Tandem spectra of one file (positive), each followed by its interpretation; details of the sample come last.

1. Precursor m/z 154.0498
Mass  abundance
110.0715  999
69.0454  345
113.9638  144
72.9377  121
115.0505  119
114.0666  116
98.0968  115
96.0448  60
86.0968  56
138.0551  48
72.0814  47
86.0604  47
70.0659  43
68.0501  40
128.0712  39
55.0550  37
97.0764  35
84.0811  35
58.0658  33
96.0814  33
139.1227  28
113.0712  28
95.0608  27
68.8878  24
Tentative composition C7H8NO3+. Some main peaks are unassigned, so the spectrum may be mixed. RT 625 s.

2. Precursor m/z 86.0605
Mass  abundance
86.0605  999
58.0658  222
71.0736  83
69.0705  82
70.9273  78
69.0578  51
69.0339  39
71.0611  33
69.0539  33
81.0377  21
C4H8NO+; most likely C4H7NO as [M+H]+. No structure assigned. Confidence 0.74. RT 625 s.
Annotated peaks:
  58.0658: C3H8N+ loss of CO
  69.0339: C4H5O+ loss of NH3
  86.0605: C4H8NO+ precursor

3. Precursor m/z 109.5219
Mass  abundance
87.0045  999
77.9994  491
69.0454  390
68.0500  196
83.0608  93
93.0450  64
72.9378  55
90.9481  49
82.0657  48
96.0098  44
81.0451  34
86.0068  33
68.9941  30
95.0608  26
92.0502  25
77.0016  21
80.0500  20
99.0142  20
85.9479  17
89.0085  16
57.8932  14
No confident match or formula. RT 628 s.

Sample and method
Acquired on: Q Exactive Plus
Run type: standard
Material: carnitine standard
Method: positive mode, Q Exactive Plus
Title: Swab revision data redo 11 22 2022 backup data
